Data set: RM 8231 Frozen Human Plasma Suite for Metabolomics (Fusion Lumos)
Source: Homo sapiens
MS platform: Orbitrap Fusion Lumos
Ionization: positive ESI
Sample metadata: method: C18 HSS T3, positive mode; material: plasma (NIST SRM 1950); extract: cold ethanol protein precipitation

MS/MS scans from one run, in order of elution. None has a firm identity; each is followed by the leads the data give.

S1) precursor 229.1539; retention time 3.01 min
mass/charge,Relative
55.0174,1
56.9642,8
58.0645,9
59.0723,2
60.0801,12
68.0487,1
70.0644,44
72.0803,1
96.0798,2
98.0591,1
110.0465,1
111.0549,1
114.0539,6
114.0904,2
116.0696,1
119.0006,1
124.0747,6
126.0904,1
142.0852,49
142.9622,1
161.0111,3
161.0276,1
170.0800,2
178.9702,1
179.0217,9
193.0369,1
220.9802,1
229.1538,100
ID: Tentatively Tmap, CC(C(=O)N1CCCC1C(=O)[O-])[N+](C)(C)C (C11H21N2O3, [M]+). Class: Carboxylic acids and derivatives. Estimated probability 0.69.
Peaks:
- 229.1538 precursor
- 170.0800 C8H12NO3+
- 142.0852 C7H12NO2+
- 124.0747 C7H10NO+
- 114.0904 C6H12NO+
- 114.0539 C5H8NO2+
- 70.0644 C4H8N+
- 60.0801 C3H10N+
- 58.0645 C3H8N+
Possible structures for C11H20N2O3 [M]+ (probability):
- Tmap, CC(C(=O)N1CCCC1C(=O)[O-])[N+](C)(C)C (0.69)
- something else (0.31)

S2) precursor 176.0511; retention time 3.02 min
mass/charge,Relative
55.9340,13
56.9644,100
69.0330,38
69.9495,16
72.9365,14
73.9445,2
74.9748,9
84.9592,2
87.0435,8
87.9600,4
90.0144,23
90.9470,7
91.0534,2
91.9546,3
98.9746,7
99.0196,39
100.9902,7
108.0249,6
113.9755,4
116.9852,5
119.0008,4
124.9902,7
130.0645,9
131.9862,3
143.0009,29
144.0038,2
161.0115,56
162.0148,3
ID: Small ions: 130.0645 C9H8N+. No confident formula. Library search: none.

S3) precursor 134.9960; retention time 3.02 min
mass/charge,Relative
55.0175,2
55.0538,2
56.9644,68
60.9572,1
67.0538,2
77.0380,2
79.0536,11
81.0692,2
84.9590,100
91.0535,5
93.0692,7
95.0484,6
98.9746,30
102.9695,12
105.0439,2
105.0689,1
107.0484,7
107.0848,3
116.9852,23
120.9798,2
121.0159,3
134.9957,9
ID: Likely calcium adduct ion: CaC2H7O4+. Estimated probability 0.78.

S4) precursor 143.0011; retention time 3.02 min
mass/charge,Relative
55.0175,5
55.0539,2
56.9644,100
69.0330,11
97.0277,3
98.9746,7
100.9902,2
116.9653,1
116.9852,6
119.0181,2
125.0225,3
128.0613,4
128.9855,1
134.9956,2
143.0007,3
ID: Likely calcium adduct ion: CaC4H7O3+. Estimated probability 0.73.

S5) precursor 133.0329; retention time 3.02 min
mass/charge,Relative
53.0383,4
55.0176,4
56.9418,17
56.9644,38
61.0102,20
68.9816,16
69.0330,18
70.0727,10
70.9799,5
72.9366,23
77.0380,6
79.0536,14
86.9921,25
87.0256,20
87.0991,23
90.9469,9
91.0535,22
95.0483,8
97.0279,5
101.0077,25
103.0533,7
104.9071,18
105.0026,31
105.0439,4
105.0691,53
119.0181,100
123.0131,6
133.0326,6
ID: Losses from the precursor: C2H6O to 86.9921. Small ions: 69.0330 C4H5O+. No confident formula. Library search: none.

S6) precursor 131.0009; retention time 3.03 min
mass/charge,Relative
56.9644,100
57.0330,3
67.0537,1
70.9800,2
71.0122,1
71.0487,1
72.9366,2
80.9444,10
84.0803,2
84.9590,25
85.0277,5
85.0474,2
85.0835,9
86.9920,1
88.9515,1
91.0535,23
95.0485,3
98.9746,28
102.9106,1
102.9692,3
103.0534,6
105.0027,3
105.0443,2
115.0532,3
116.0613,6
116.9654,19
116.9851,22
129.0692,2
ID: Likely calcium adduct ion: CaC3H7O3+. Estimated probability 0.85.

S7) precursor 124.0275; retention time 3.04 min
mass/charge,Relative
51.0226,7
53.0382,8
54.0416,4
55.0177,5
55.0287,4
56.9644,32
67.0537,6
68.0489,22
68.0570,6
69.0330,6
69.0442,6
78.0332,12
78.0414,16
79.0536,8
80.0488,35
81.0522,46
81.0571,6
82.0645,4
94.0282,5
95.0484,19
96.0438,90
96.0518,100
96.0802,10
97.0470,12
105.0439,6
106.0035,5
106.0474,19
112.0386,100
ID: Small ions: 94.0282 C5H4NO+, 78.0332 C5H4N+, 55.0177 C3H3O+, 51.0226 C4H3+. No confident formula. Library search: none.

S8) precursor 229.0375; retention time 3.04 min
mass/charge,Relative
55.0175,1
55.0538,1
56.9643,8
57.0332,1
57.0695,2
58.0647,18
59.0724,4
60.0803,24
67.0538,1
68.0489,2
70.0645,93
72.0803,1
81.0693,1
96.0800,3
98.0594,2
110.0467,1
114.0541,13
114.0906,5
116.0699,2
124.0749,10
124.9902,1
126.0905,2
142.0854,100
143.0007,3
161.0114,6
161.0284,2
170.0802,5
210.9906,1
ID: Small ions: 124.0749 C7H10NO+, 114.0541 C5H8NO2+, 70.0645 C4H8N+, 58.0647 C3H8N+. Commonly read as 70.0645 (proline immonium), though other structures fit. No confident formula. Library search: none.
